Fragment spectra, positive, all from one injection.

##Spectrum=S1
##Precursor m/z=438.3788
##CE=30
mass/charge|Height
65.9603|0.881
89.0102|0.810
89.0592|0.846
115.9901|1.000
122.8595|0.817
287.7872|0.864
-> Composition C23H52NO6+; not identified further. This scan alone may not settle the call. Much of the strong signal is not assigned to this ion. The spectrum may be mixed. RT = 11.3 min

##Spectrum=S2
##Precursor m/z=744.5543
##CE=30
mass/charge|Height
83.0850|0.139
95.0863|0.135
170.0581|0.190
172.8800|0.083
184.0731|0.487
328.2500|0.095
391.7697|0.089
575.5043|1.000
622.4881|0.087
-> C41H79NO8P+; most likely C41H78NO8P as [M+H]+. No structure assigned. RT = 11.4 min.
Ranked candidates for C41H78NO8P [M+H]+: CCCCCC=CCC=CCCCCCCCC(=O)OC(COC(=O)CCCCCCCCCCCCCCC)COP(=O)(O)OCCN(C)C, p=0.19; CCCCCC=CCC=CCCCCCCCC(=O)OCC(COP(=O)(O)OCCN(C)C)OC(=O)CCCCCCCCCCCCCCC, p=0.18; CCCCC=CCCCCCCCC(=O)OCC(COP(=O)(O)OCCN(C)C)OC(=O)CCCCCCCCCC=CCCCCCCCC, p=0.05; not listed, p=0.58

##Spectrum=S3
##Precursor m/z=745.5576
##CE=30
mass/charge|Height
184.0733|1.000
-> [M+H]+ of C41H78NO8P; a weak lead is CCCCCCC=CCCCCCCCC(=O)OCC(COP(=O)(O)OCCN(C)C)OC(=O)CCCCCCCCC=CCCCCCCC or something close to it. Class: Glycerophospholipids. What was isolated is the M+1 isotope of that ion. RT = 11.3 min

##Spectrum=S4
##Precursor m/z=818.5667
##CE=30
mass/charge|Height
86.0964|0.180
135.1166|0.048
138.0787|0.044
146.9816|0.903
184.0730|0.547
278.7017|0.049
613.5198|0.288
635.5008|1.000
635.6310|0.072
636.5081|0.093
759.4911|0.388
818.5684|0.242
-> Mass differences fit C3H9N to 759.4911. Ion formula probably C45H82NNaO8P+. RT = 11.3 min

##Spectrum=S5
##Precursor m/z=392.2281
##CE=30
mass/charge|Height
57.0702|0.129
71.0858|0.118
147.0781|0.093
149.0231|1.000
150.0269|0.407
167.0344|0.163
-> Ion formula probably C18H34NO8+. This ion alone may not settle the call. The spectrum may be mixed. RT = 11.3 min

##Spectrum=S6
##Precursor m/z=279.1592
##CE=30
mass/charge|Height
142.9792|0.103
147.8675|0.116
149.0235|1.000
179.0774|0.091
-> Ion formula probably C16H23O4+. Class: Benzene and substituted derivatives. RT = 11.3 min.
Ranked candidates for C16H22O4 [M+H]+: Dibutyl phthalate, CCCCOC(=O)c1ccccc1C(=O)OCCCC, p=0.26; Diisobutyl phthalate, CC(C)COC(=O)c1ccccc1C(=O)OCC(C)C, p=0.04; Octyl hydrogen phthalate, CCCCCCCCOC(=O)c1ccccc1C(=O)O, p=0.04; not listed, p=0.66

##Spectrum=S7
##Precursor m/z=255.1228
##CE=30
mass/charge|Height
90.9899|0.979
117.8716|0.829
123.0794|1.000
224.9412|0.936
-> Mass differences fit C5H8O4 to 123.0794. Ion formula probably C13H19O5+. This ion alone may not settle the call. Much of the strong signal is not assigned to this ion. The spectrum may be mixed. RT = 11.3 min

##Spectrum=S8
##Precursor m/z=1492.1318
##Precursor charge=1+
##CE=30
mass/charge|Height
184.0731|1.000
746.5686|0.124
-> Likely the lipid PC 33:1 (C41H80NO8P, [2M+H]+). This ion alone may not settle the call. RT = 11.3 min

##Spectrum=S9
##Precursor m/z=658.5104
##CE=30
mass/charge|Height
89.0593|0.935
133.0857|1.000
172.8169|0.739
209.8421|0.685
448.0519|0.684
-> Ion formula probably C33H72NO11+. Much of the strong signal is not assigned to this ion. RT = 11.3 min

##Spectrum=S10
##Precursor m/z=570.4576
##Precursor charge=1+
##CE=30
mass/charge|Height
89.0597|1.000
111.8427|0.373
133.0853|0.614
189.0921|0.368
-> C29H64NO9+; most likely C29H60O9 as [M+NH4]+. No structure assigned. This scan alone may not settle the call. RT = 11.3 min.
Ranked candidates for C29H60O9 [M+NH4]+: CCCCCCCCCCCCCOCCOCCOCCOCCOCCOCCOCCOCCO, p=0.29; CC(C)CCCCCCCCCCOCCOCCOCCOCCOCCOCCOCCOCCO, p=0.04; CCCCCCCCCCCCOCC(C)OCCOCCOCCOCCOCCOCCOCCO, p=0.03; not listed, p=0.64

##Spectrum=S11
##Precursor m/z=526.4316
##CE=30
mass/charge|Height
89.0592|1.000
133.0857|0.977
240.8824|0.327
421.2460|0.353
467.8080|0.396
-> Ion formula probably C27H60NO8+. This scan alone may not settle the call. RT = 11.3 min.
Ranked candidates for C27H56O8 [M+NH4]+: CCCCCCCCCCCCCOCCOCCOCCOCCOCCOCCOCCO, p=0.11; not listed, p=0.89

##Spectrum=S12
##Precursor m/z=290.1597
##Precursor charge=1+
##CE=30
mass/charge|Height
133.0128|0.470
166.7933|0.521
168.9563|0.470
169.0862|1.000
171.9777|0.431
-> Ion formula probably C13H24NO6+. RT = 11.3 min

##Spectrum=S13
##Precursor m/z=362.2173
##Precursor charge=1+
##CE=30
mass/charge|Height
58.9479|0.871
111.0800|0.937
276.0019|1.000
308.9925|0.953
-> Ion formula probably C17H32NO7+. This scan alone may not settle the call. Much of the strong signal is not assigned to this ion. RT = 11.4 min

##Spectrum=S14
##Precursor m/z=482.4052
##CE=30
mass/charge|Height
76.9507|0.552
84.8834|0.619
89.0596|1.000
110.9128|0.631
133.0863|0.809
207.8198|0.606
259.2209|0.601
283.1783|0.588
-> Composition C25H56NO7+; not identified further. This scan alone may not settle the call. Much of the strong signal is not assigned to this ion. RT = 11.3 min

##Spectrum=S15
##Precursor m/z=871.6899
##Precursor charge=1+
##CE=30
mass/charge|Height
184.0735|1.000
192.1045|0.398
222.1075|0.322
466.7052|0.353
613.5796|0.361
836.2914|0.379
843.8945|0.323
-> Ion formula probably C49H96N2O8P+. RT = 11.3 min

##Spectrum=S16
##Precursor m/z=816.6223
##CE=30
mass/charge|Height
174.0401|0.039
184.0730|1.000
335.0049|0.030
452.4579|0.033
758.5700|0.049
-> Tentatively the lipid SM 39:4;O4 (C44H83N2O8P, [M+NH4]+). RT = 11.3 min

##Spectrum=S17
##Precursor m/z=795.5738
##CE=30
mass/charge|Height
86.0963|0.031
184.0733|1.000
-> Ion formula probably C45H81NO8P+. RT = 11.3 min

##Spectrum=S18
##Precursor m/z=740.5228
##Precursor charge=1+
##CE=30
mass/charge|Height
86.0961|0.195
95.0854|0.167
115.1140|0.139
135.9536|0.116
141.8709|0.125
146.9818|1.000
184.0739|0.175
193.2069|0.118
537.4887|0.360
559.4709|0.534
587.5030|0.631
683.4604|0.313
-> Ion formula probably C41H75NO8P+. This scan alone may not settle the call. RT = 11.3 min

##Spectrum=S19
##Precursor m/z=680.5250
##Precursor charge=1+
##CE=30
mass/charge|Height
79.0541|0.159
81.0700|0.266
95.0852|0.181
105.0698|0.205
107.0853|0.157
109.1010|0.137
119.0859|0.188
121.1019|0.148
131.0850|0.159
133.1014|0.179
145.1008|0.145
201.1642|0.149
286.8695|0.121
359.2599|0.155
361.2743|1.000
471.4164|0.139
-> Composition C43H70NO5+; not identified further. RT = 11.3 min

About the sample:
Organism or sample type: Caenorhabditis elegans
Mass spectrometer: Thermo Orbitrap ID-X Tribrid
Genotype: wild type
Material: whole worms (day 1 adults)
Method: positive mode lipidomics, C18
Time: day 1 adult
Medium: NGM plates with OP50, 51 mM NaCl
Run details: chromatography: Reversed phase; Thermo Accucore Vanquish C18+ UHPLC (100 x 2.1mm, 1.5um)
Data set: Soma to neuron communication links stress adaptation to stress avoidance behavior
